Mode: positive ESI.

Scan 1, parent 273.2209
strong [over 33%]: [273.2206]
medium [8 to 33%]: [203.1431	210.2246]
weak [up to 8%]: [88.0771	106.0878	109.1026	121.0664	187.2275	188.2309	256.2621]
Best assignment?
Composition C19H29O+; not identified further. tR 7.4 min.

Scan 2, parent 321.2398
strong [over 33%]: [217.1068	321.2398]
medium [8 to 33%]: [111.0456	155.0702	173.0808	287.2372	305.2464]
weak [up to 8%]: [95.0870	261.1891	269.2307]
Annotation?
Best ion formula, uncertain: C18H34NaO3+. A better scan would help confirm this. tR 7.4 min.

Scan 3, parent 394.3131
strong [over 33%]: [89.0602 [C4H9O2+]	133.0860 [C6H13O3+]	195.1227 [C8H19O5+]	349.3014]
medium [8 to 33%]: [85.1026 [C6H13+]	177.1134 [C8H17O4+]	285.1786	303.1894	327.2351	349.2401]
Identity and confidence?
Ion C20H44NO6+, likely [M+NH4]+ of C20H40O6; structure open. (p = 0.89). tR 7.5 min.
Structure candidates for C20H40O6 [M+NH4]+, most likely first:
- CCCCCCCCCCCOCCOCCOCCOCCOC=O (in silico): 11%
- CCCCCCCCC=COCCOCCOCCOCCOCCO (in silico): 3%
- not listed: 86%

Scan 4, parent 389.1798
strong [over 33%]: [149.0232 [C8H5O3+]	155.0701 [C8H11O3+]	389.1801 [C18H29O9+ (precursor)]]
medium [8 to 33%]: [111.0443 [C6H7O2+]	156.0735	167.0338 [C8H7O4+]	173.0807 [C8H13O4+]	217.1069 [C10H17O5+]]
weak [up to 8%]: [83.0496 [C5H7O+]	345.1560 [C16H25O8+]]
Identity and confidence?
Tentatively 1,4,7,14,17-pentaoxacyclotricosane-8,13,18,23-tetrone, O=C1CCCCC(=O)OCCOC(=O)CCCCC(=O)OCCOCCO1 (C18H28O9, [M+H]+). (p = 0.65). tR 7.4 min.
Structure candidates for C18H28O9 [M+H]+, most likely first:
- 1,4,7,14,17-pentaoxacyclotricosane-8,13,18,23-tetrone, O=C1CCCCC(=O)OCCOC(=O)CCCCC(=O)OCCOCCO1: 65%
- not listed: 35%

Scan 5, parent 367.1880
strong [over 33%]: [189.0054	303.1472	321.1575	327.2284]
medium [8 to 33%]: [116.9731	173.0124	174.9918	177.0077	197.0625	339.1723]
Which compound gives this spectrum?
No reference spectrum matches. Formula: undetermined. tR 7.6 min.

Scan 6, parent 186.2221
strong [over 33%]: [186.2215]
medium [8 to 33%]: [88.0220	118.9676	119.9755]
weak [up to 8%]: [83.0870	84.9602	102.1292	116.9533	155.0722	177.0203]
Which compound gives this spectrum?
Best ion formula, uncertain: C12H28N+. A better scan would help confirm this. tR 7.4 min.

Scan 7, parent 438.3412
strong [over 33%]: [89.0602 [C4H9O2+]	133.0860 [C6H13O3+]	239.1484 [C10H23O6+]]
medium [8 to 33%]: [85.1017 [C6H13+]	151.0980 [C6H15O4+]	177.1143 [C8H17O4+]	393.3197 [C21H45O6+]	394.3311]
weak [up to 8%]: [200.2390 [C13H30N+]	243.2346 [C15H31O2+]]
Identity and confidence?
Best ion formula, uncertain: C22H48NO7+. This spectrum alone may not be enough to confirm it. (p = 0.62). tR 7.3 min.

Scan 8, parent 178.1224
strong [over 33%]: [119.0493 [C8H7O+]	178.1224 [C11H16NO+ (precursor)]]
medium [8 to 33%]: [91.0547 [C7H7+]]
weak [up to 8%]: [81.0711	88.0228	116.9732	120.0526	121.0662	155.9745]
What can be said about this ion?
Composition C11H16NO+; not identified further. A better scan would help confirm this. (p = 0.94). tR 7.4 min.

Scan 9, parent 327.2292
strong [over 33%]: [327.2289 [C20H32NaO2+ (precursor)]]
medium [8 to 33%]: [151.0885]
weak [up to 8%]: [81.0713 [C6H9+]	83.0868 [C6H11+]	95.0859 [C7H11+]	97.1026 [C7H13+]	109.1027 [C8H13+]	123.1180 [C9H15+]	214.2568	287.2410]
What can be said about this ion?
Ion C20H32NaO2+, likely [M+Na]+ of C20H32O2; structure open. A better scan would help confirm this. (p = 0.74). tR 7.5 min.
Structure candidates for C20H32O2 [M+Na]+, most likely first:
- 4-tridecylbenzoic acid, CCCCCCCCCCCCCc1ccc(C(=O)O)cc1: 38%
- 4-(11-methyldodecyl)benzoic acid, CC(C)CCCCCCCCCCc1ccc(C(=O)O)cc1: 3%
- not listed: 59%

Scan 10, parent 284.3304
strong [over 33%]: [284.3306 [C19H42N+ (precursor)]]
medium [8 to 33%]: [81.0704	83.0860 [C6H11+]	95.0860	109.1016	186.2216 [C12H28N+]]
weak [up to 8%]: [85.1026 [C6H13+]	97.1017 [C7H13+]	99.0819	123.1185]
What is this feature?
Best ion formula, uncertain: C19H42N+. A better scan would help confirm this. (p = 0.83). tR 7.2 min.

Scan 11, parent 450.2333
strong [over 33%]: [155.0701 [C8H11O3+]	433.2065 [C20H33O10+]]
medium [8 to 33%]: [111.0443 [C6H7O2+]	156.0735	173.0808 [C8H13O4+]	217.1068 [C10H17O5+]	389.1801 [C18H29O9+]	434.2100]
weak [up to 8%]: [83.0497	435.2115]
Annotation?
[M+NH4]+ of C20H32O10, probably 1,4,7,14,17,20-hexaoxacyclohexacosane-8,13,21,26-tetrone, O=C1CCCCC(=O)OCCOCCOC(=O)CCCCC(=O)OCCOCCO1. Likely class: Carboxylic acids and derivatives. (p = 0.74). tR 7.4 min.
Structure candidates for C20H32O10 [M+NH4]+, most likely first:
- 1,4,7,14,17,20-hexaoxacyclohexacosane-8,13,21,26-tetrone, O=C1CCCCC(=O)OCCOCCOC(=O)CCCCC(=O)OCCOCCO1: 74%
- not listed: 26%

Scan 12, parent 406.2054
strong [over 33%]: [155.0702 [C8H11O3+]	173.0808 [C8H13O4+]	389.1801 [C18H29O9+]]
medium [8 to 33%]: [111.0454 [C6H7O2+]	217.1070 [C10H17O5+]	345.1598	390.1823]
weak [up to 8%]: [83.0503 [C5H7O+]	156.0751	261.1362 [C12H21O6+]]
Best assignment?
Tentatively 1,4,7,14,17-pentaoxacyclotricosane-8,13,18,23-tetrone, O=C1CCCCC(=O)OCCOC(=O)CCCCC(=O)OCCOCCO1 or a related isomer (C18H28O9, [M+NH4]+). (p = 0.53). tR 7.3 min.
Structure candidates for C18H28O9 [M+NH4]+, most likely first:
- 1,4,7,14,17-pentaoxacyclotricosane-8,13,18,23-tetrone, O=C1CCCCC(=O)OCCOC(=O)CCCCC(=O)OCCOCCO1: 38%
- not listed: 62%

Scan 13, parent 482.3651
strong [over 33%]: [89.0601 [C4H9O2+]	133.0859 [C6H13O3+]]
medium [8 to 33%]: [85.1017 [C6H13+]	177.1118 [C8H17O4+]	283.1747 [C12H27O7+]	437.3469 [C23H49O7+]]
weak [up to 8%]: [243.2349 [C15H31O2+]	438.3570]
What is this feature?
Ion C24H52NO8+, likely [M+NH4]+ of C24H48O8; structure open. (p = 0.85). tR 7.3 min.

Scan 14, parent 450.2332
strong [over 33%]: [155.0701 [C8H11O3+]	433.2064 [C20H33O10+]]
medium [8 to 33%]: [111.0443 [C6H7O2+]	156.0735	173.0807 [C8H13O4+]	217.1068 [C10H17O5+]	389.1799 [C18H29O9+]	434.2097]
weak [up to 8%]: [83.0496 [C5H7O+]	129.0551]
Which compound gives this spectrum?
[M+NH4]+ of C20H32O10, probably 1,4,7,14,17,20-hexaoxacyclohexacosane-8,13,21,26-tetrone, O=C1CCCCC(=O)OCCOCCOC(=O)CCCCC(=O)OCCOCCO1. (p = 0.74). tR 7.3 min.
Structure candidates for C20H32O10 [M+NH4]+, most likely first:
- 1,4,7,14,17,20-hexaoxacyclohexacosane-8,13,21,26-tetrone, O=C1CCCCC(=O)OCCOCCOC(=O)CCCCC(=O)OCCOCCO1: 74%
- not listed: 26%

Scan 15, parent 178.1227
strong [over 33%]: [119.0493 [C8H7O+]	178.1224 [C11H16NO+ (precursor)]]
medium [8 to 33%]: [91.0547 [C7H7+]]
weak [up to 8%]: [88.0220	120.0526	121.0663 [C8H9O+]	155.9748]
Best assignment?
Composition C11H16NO+; not identified further. A better scan would help confirm this. (p = 0.94). tR 7.3 min.

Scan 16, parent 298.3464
strong [over 33%]: [298.3465 [C20H44N+ (precursor)]]
medium [8 to 33%]: [186.2215 [C12H28N+]]
weak [up to 8%]: [81.0704	83.0861 [C6H11+]	95.0860	97.1016 [C7H13+]	109.1015	187.2250	245.2263	263.2366]
Annotation?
Composition C20H44N+; not identified further. Likely class: Organonitrogen compounds. A better scan would help confirm this. (p = 0.95). tR 7.4 min.

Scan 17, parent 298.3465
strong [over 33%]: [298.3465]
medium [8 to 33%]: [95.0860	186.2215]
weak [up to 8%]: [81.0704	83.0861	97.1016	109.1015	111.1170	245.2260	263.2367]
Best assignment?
Composition C20H44N+; not identified further. A better scan would help confirm this. tR 7.3 min.

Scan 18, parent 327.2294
strong [over 33%]: [327.2289 [C20H32NaO2+ (precursor)]]
medium [8 to 33%]: [151.0867]
weak [up to 8%]: [81.0713 [C6H9+]	83.0868 [C6H11+]	89.0610	95.0166	95.0868 [C7H11+]	97.1026 [C7H13+]	109.1023 [C8H13+]	283.1177]
What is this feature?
Best ion formula, uncertain: C20H32NaO2+. A better scan would help confirm this. (p = 0.73). tR 7.4 min.

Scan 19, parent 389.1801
strong [over 33%]: [149.0233 [C8H5O3+]	155.0701 [C8H11O3+]	389.1803 [C18H29O9+ (precursor)]]
medium [8 to 33%]: [111.0443 [C6H7O2+]	156.0734	167.0337 [C8H7O4+]	173.0808 [C8H13O4+]	217.1067 [C10H17O5+]]
weak [up to 8%]: [83.0497 [C5H7O+]	129.0546 [C6H9O3+]]
What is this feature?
Tentatively 1,4,7,14,17-pentaoxacyclotricosane-8,13,18,23-tetrone, O=C1CCCCC(=O)OCCOC(=O)CCCCC(=O)OCCOCCO1 (C18H28O9, [M+H]+). (p = 0.65). tR 7.3 min.
Structure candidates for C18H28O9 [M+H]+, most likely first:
- 1,4,7,14,17-pentaoxacyclotricosane-8,13,18,23-tetrone, O=C1CCCCC(=O)OCCOC(=O)CCCCC(=O)OCCOCCO1: 65%
- not listed: 35%

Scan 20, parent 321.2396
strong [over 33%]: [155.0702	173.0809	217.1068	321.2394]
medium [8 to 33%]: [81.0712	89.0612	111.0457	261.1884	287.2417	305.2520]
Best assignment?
Best ion formula, uncertain: C18H34NaO3+. A better scan would help confirm this. tR 7.4 min.

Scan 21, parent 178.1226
strong [over 33%]: [119.0493 [C8H7O+]	178.1251 [C11H16NO+ (precursor)]]
medium [8 to 33%]: [91.0547 [C7H7+]]
weak [up to 8%]: [88.0230	116.9736	120.0530	121.0663 [C8H9O+]	132.1034	155.9769]
What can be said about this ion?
Composition C11H16NO+; not identified further. A better scan would help confirm this. (p = 0.94). tR 7.5 min.

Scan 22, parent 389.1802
strong [over 33%]: [149.0233 [C8H5O3+]	155.0701 [C8H11O3+]	389.1799 [C18H29O9+ (precursor)]]
medium [8 to 33%]: [111.0443 [C6H7O2+]	156.0734	167.0335 [C8H7O4+]	173.0807 [C8H13O4+]	217.1071 [C10H17O5+]]
weak [up to 8%]: [83.0496 [C5H7O+]	129.0546 [C6H9O3+]]
What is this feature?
Tentatively 1,4,7,14,17-pentaoxacyclotricosane-8,13,18,23-tetrone, O=C1CCCCC(=O)OCCOC(=O)CCCCC(=O)OCCOCCO1 (C18H28O9, [M+H]+). (p = 0.65). tR 7.6 min.
Structure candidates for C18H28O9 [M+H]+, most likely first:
- 1,4,7,14,17-pentaoxacyclotricosane-8,13,18,23-tetrone, O=C1CCCCC(=O)OCCOC(=O)CCCCC(=O)OCCOCCO1: 65%
- not listed: 35%

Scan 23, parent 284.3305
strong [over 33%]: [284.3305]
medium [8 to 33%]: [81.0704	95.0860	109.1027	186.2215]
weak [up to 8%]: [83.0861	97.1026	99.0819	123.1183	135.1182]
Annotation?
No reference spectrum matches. Formula candidates: C19H42N+ (70% of fragment height). Under C19H42N+: fragment formulas: 186.2215 C12H28N+, 97.1026 C7H13+, 83.0861 C6H11+. tR 7.3 min.

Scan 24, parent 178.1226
strong [over 33%]: [119.0493 [C8H7O+]	178.1224 [C11H16NO+ (precursor)]]
medium [8 to 33%]: [91.0547 [C7H7+]]
weak [up to 8%]: [88.0220	95.0868	120.0543	121.0662 [C8H9O+]	155.9770]
What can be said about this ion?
Composition C11H16NO+; not identified further. A better scan would help confirm this. (p = 0.97). tR 7.2 min.

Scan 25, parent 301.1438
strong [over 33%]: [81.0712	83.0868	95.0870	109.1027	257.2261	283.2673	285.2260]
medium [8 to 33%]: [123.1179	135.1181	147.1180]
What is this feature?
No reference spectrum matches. Formula: undetermined. Small ions: 147.1180 C11H15+, 135.1181 C10H15+, 123.1179 C9H15+, 109.1027 C8H13+, 95.0870 C7H11+, 83.0868 C6H11+, 81.0712 C6H9+. tR 7.4 min.

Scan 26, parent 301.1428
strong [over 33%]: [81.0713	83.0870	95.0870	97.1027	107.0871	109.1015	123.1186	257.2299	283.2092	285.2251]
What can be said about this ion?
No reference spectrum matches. Formula candidates: C18H21O4+ (67% of fragment height). Under C18H21O4+: peaks explained: 123.1186 C9H15+, 109.1015 C8H13+, 107.0871 C8H11+, 97.1027 C7H13+, 95.0870 C7H11+, 83.0870 C6H11+, 81.0713 C6H9+. tR 7.2 min.

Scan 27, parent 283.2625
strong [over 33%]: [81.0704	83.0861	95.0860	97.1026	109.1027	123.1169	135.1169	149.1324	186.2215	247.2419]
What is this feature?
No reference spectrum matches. Formula: undetermined. Mass differences fit 2 H2O to 247.2419. Small ions: 109.1027 C8H13+, 97.1026 C7H13+, 95.0860 C7H11+, 83.0861 C6H11+, 81.0704 C6H9+. tR 7.4 min.

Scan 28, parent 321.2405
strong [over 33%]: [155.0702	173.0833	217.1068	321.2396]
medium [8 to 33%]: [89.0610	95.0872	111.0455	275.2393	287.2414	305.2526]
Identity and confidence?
Best ion formula, uncertain: C18H34NaO3+. A better scan would help confirm this. tR 7.5 min.

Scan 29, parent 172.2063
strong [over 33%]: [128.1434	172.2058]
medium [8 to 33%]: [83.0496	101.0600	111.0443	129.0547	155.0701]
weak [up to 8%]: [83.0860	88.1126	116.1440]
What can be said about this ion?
Best ion formula, uncertain: C11H26N+. This spectrum alone may not be enough to confirm it. tR 7.6 min.

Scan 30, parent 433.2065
strong [over 33%]: [155.0701 [C8H11O3+]]
medium [8 to 33%]: [111.0443 [C6H7O2+]	156.0734	173.0807 [C8H13O4+]	217.1068 [C10H17O5+]	433.2064 [C20H33O10+ (precursor)]]
weak [up to 8%]: [83.0497 [C5H7O+]	127.0754 [C7H11O2+]	129.0546 [C6H9O3+]	389.1802 [C18H29O9+]]
What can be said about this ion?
Tentatively 1,4,7,14,17,20-hexaoxacyclohexacosane-8,13,21,26-tetrone, O=C1CCCCC(=O)OCCOCCOC(=O)CCCCC(=O)OCCOCCO1 (C20H32O10, [M+H]+). (p = 0.67). tR 7.4 min.
Structure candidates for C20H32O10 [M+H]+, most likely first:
- 1,4,7,14,17,20-hexaoxacyclohexacosane-8,13,21,26-tetrone, O=C1CCCCC(=O)OCCOCCOC(=O)CCCCC(=O)OCCOCCO1: 67%
- not listed: 33%

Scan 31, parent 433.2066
strong [over 33%]: [155.0701 [C8H11O3+]	433.2063 [C20H33O10+ (precursor)]]
medium [8 to 33%]: [111.0442 [C6H7O2+]	156.0734	173.0807 [C8H13O4+]	217.1067 [C10H17O5+]	389.1802 [C18H29O9+]]
weak [up to 8%]: [83.0497 [C5H7O+]	127.0753 [C7H11O2+]	129.0546 [C6H9O3+]]
What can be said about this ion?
Tentatively 1,4,7,14,17,20-hexaoxacyclohexacosane-8,13,21,26-tetrone, O=C1CCCCC(=O)OCCOCCOC(=O)CCCCC(=O)OCCOCCO1 (C20H32O10, [M+H]+). (p = 0.67). tR 7.3 min.
Structure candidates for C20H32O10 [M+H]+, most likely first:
- 1,4,7,14,17,20-hexaoxacyclohexacosane-8,13,21,26-tetrone, O=C1CCCCC(=O)OCCOCCOC(=O)CCCCC(=O)OCCOCCO1: 67%
- not listed: 33%

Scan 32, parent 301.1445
strong [over 33%]: [301.1433 [C18H21O4+ (precursor)]]
medium [8 to 33%]: [81.0712 [C6H9+]	83.0868 [C6H11+]	95.0869 [C7H11+]	109.1027 [C8H13+]	123.1179 [C9H15+]	235.0585	257.2307	283.2682	285.2256]
Annotation?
Best ion formula, uncertain: C18H21O4+. May be an in-source fragment. (p = 0.72). tR 7.5 min.

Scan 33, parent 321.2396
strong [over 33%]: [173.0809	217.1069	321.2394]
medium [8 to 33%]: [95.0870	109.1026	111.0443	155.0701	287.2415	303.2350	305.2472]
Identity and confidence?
Best ion formula, uncertain: C18H34NaO3+. A better scan would help confirm this. tR 7.3 min.

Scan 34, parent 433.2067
strong [over 33%]: [155.0701 [C8H11O3+]]
medium [8 to 33%]: [111.0443 [C6H7O2+]	156.0735	173.0807 [C8H13O4+]	217.1068 [C10H17O5+]	433.2064 [C20H33O10+ (precursor)]]
weak [up to 8%]: [83.0497 [C5H7O+]	127.0754 [C7H11O2+]	129.0547 [C6H9O3+]	389.1800 [C18H29O9+]]
Best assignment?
Tentatively 1,4,7,14,17,20-hexaoxacyclohexacosane-8,13,21,26-tetrone, O=C1CCCCC(=O)OCCOCCOC(=O)CCCCC(=O)OCCOCCO1 (C20H32O10, [M+H]+). (p = 0.67). tR 7.2 min.
Structure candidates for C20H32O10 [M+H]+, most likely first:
- 1,4,7,14,17,20-hexaoxacyclohexacosane-8,13,21,26-tetrone, O=C1CCCCC(=O)OCCOCCOC(=O)CCCCC(=O)OCCOCCO1: 67%
- not listed: 33%

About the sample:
Mass spectrometer: Q Exactive
Study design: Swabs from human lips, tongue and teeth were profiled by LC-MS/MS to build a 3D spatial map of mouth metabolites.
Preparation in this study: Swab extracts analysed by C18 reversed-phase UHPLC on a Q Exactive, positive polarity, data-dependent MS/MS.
Run type: standard
Method: C18 RP-UHPLC, Q Exactive, positive mode
Project: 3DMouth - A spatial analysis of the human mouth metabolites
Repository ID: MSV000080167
